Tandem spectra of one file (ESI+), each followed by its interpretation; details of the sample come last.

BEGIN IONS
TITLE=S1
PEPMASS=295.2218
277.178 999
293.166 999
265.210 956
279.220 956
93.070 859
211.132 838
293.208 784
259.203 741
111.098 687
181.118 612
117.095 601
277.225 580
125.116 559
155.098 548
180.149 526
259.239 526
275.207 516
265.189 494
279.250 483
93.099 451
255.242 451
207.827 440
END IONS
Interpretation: Neutral losses: CH2O to 265.210, 2 H2O to 259.203. Elutes at 346 s.

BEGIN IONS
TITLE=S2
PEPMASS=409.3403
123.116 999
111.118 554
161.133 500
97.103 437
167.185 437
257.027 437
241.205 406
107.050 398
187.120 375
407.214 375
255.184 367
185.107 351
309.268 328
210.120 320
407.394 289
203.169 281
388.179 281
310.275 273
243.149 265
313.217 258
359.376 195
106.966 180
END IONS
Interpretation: Tentative formulas, best first: C24H45N2O3+ (63% of fragment height). By mass alone: 161.133 C12H17+, 111.118 C8H15+, 97.103 C7H13+. Elutes at 560 s.

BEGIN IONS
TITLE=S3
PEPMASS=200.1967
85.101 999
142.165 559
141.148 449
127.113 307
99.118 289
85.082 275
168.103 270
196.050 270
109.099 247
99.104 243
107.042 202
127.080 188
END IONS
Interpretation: Unknown. Elutes at 331 s.

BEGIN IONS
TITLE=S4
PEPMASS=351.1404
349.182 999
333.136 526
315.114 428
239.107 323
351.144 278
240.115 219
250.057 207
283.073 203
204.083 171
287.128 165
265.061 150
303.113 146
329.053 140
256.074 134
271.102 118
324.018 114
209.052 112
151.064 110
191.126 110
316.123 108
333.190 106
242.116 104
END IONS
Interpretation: Tentative composition C18H23O7+. The call may need more than this one scan. Much of the strong signal is not assigned to this ion. Elutes at 143 s.

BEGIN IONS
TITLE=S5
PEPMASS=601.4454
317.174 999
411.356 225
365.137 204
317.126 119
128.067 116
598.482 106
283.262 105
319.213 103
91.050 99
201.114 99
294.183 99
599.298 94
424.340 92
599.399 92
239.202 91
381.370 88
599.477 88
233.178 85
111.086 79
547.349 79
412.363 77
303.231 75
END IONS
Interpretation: Tentative composition C37H61O6+. Elutes at 546 s.

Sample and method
Source: Homo sapiens
Instrument: maXis
Study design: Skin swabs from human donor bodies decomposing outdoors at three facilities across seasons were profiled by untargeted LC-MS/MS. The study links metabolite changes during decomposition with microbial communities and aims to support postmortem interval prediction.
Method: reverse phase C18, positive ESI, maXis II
Treatment: decomposition of donor body outdoors
Material: skin swab
Extract: 80% methanol
Clinical group: deceased
Title: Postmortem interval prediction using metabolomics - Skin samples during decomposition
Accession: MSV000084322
